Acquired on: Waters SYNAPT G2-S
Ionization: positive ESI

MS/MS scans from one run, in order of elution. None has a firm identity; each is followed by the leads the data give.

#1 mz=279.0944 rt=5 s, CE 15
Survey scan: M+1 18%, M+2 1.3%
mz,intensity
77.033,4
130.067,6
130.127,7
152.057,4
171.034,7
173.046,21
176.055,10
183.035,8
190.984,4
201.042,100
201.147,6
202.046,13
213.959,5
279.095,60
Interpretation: The ion is C18H16OP+. A better scan would help confirm this. Much of the strong signal is not assigned to this ion.

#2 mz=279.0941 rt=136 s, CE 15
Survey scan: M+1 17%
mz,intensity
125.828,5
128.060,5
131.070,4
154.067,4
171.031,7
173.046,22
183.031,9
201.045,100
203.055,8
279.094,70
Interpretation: [M+H]+ of C18H15OP, probably Triphenylphosphine oxide, O=P(c1ccccc1)(c1ccccc1)c1ccccc1. A better scan would help confirm this. Estimated probability 0.81.
Fragment ions: 279.094: precursor; 201.045: C12H10OP+ from *P(=O)(c1ccccc1)c1ccccc1
Structure candidates for C18H15OP [M+H]+, most likely first: Triphenylphosphine oxide, O=P(c1ccccc1)(c1ccccc1)c1ccccc1: 0.81; something else: 0.19

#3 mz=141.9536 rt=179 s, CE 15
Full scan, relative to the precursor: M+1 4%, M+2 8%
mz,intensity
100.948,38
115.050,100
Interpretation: Likely inorganic or metal-containing ion. A better scan would help confirm this. Estimated probability 0.78.

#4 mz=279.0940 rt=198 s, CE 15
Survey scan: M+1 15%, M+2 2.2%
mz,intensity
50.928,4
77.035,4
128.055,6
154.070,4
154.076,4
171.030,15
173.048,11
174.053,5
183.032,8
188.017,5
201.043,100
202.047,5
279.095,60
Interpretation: C18H16OP+; most likely C18H15OP as [M+H]+. No structure assigned. Likely class: Benzene and substituted derivatives. A better scan would help confirm this. Estimated probability 0.93.
Fragment ions: 279.095: precursor; 201.043: C12H10OP+ (loss of C6H6)
Structure candidates for C18H15OP [M+H]+, most likely first: Triphenylphosphine oxide, O=P(c1ccccc1)(c1ccccc1)c1ccccc1: 0.10; something else: 0.90

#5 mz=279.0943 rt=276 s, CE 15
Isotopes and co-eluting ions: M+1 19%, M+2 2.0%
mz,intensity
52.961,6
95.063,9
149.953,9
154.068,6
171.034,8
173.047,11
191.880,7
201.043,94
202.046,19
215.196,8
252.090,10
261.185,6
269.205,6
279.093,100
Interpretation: Tentatively Triphenylphosphine oxide, O=P(c1ccccc1)(c1ccccc1)c1ccccc1 (C18H15OP, [M+H]+). Estimated probability 0.62.
Fragment ions: 279.093: precursor; 201.043: C12H10OP+ (loss of C6H6)
Structure candidates for C18H15OP [M+H]+, most likely first: Triphenylphosphine oxide, O=P(c1ccccc1)(c1ccccc1)c1ccccc1: 0.62; something else: 0.38

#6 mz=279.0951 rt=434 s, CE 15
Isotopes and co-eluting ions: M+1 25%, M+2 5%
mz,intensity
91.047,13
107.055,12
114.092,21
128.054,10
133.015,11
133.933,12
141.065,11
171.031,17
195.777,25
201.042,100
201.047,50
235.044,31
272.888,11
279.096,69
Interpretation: Tentative composition C18H16OP+. Much of the strong signal is not assigned to this ion.

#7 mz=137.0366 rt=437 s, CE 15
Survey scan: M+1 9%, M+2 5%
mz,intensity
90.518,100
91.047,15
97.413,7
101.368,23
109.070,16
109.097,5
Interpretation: Tentative composition C11H5+. Possibly formed in the source. Much of the strong signal is not assigned to this ion.

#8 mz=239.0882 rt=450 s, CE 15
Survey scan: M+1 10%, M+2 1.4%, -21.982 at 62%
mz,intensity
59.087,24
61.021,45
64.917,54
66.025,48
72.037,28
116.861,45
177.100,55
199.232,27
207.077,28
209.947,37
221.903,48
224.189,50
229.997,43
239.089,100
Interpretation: No confident formula. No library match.

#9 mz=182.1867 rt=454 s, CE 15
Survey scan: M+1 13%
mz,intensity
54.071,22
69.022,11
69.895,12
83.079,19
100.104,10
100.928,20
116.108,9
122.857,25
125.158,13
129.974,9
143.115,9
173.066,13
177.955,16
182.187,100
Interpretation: No confident formula. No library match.

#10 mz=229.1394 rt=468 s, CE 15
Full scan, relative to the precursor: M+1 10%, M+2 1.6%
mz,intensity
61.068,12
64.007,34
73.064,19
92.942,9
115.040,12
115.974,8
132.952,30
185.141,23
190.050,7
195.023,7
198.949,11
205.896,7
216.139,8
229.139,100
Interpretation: No confident formula. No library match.

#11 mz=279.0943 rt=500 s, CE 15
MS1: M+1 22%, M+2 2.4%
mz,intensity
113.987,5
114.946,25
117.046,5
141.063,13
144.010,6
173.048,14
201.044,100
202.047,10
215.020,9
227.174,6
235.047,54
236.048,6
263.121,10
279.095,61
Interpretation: Tentatively Triphenylphosphine oxide, O=P(c1ccccc1)(c1ccccc1)c1ccccc1 (C18H15OP, [M+H]+).

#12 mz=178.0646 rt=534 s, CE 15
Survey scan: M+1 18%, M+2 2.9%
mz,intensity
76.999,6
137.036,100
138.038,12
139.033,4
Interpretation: Candidate ion formulas, none certain: C13H8N+ 0.79. Top candidate: [M+H]+ of C13H7N. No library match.

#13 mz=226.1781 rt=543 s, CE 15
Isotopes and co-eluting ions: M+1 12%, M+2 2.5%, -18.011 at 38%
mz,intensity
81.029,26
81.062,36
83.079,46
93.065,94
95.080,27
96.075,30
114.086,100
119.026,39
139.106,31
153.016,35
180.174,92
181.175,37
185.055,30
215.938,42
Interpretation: Losses from the precursor: CH2O2 to 180.174. No confident formula. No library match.

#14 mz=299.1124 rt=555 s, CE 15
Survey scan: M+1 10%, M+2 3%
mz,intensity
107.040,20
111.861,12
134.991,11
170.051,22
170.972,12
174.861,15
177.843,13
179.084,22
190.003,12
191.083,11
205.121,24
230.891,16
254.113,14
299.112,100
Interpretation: No confident formula. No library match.

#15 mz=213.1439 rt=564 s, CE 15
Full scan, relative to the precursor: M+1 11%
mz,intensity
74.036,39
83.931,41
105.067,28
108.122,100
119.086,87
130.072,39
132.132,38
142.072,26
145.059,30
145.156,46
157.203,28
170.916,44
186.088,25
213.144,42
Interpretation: No confident formula. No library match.

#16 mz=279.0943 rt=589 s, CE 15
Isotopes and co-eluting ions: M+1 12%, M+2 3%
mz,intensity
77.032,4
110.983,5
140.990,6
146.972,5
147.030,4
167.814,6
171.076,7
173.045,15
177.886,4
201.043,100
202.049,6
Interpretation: Tentatively Triphenylphosphine oxide, O=P(c1ccccc1)(c1ccccc1)c1ccccc1 (C18H15OP, [M+H]+). Likely class: Benzene and substituted derivatives. Estimated probability 0.62.
Fragment ions: 201.043: C12H10OP+ (loss of C6H6)
Structure candidates for C18H15OP [M+H]+, most likely first: Triphenylphosphine oxide, O=P(c1ccccc1)(c1ccccc1)c1ccccc1: 0.62; something else: 0.38

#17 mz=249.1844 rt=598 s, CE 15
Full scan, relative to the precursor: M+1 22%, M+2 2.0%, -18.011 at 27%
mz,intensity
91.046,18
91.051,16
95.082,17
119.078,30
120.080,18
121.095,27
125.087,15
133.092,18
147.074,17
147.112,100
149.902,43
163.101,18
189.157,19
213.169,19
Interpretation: No confident formula. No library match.

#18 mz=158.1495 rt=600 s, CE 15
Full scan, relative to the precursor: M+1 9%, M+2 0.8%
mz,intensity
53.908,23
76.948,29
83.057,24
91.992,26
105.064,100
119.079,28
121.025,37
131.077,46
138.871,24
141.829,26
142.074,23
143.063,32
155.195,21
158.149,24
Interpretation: No confident formula. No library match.

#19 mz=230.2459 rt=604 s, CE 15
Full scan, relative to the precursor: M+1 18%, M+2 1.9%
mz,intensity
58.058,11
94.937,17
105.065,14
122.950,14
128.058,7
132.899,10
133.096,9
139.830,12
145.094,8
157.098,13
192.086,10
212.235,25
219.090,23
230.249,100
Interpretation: Losses from the precursor: H2O to 212.235. No confident formula. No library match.

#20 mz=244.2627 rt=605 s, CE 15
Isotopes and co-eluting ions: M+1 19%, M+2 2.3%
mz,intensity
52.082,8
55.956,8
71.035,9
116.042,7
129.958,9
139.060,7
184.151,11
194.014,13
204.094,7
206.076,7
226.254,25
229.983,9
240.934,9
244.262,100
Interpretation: Tentative composition C15H34NO+.

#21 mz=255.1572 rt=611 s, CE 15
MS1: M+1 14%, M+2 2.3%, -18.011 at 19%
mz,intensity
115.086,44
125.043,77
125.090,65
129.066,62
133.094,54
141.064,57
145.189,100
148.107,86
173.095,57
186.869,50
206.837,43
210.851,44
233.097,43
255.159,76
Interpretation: No confident formula. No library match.

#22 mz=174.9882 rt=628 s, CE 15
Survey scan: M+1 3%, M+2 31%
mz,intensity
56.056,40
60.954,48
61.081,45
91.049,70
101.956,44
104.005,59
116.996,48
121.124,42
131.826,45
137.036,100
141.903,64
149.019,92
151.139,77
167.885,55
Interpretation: No confident formula. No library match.

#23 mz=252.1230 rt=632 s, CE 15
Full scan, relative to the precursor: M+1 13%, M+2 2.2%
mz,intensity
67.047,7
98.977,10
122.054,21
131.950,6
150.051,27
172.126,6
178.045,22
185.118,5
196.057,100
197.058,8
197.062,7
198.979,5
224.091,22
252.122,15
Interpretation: Tentative composition C13H18NO4+. Much of the strong signal is not assigned to this ion.

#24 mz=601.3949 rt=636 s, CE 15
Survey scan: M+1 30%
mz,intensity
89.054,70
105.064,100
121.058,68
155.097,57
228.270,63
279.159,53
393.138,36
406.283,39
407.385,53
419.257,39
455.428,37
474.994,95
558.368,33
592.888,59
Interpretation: Likely multiply charged ion. This ion alone may not settle the call. Estimated probability 0.90.

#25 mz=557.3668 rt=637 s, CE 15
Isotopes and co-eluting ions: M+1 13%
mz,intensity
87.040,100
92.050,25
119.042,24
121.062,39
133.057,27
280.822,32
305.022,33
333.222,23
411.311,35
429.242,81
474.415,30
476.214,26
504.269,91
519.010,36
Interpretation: Likely multiply charged ion. This ion alone may not settle the call. Estimated probability 0.90.

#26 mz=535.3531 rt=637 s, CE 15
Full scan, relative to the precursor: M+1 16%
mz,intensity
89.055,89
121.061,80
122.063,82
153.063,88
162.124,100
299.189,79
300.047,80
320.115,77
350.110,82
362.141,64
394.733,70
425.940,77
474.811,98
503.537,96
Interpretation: Likely multiply charged ion. This ion alone may not settle the call. Estimated probability 0.90.

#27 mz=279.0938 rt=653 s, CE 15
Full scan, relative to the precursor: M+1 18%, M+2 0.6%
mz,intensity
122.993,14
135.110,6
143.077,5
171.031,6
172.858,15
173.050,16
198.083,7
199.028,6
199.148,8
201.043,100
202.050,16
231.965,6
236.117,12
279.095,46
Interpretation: Tentative composition C18H16OP+. Much of the strong signal is not assigned to this ion.

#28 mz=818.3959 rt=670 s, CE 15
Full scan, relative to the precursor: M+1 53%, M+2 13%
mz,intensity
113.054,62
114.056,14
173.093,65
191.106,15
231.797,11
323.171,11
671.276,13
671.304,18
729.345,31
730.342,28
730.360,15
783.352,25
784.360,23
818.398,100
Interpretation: Losses from the precursor: H2O + NH3 to 783.352. No confident formula. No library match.

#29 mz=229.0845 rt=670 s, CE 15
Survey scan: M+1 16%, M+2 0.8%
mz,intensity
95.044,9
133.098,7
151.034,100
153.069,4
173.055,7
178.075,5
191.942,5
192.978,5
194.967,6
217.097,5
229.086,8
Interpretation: Tentative composition C14H13O3+. Much of the strong signal is not assigned to this ion.
